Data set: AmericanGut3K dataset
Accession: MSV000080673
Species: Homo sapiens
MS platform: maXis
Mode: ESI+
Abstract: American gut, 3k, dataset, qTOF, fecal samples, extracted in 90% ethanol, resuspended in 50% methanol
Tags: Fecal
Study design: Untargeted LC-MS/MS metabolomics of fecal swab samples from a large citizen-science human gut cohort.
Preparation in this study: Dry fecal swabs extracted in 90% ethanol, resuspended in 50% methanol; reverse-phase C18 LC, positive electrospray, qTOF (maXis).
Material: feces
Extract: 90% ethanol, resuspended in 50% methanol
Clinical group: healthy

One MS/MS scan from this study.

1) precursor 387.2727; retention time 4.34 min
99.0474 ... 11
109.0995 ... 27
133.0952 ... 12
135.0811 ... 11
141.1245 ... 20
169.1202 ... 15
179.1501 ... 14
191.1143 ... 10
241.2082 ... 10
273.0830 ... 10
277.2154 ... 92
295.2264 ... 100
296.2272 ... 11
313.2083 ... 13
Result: Ion formula probably C21H39O6+. Estimated probability 0.85.
Fragment ions: 135.0811 = C9H11O+; 277.2154 = C18H29O2+; 295.2264 = C18H31O3+ (loss of C3H8O3)
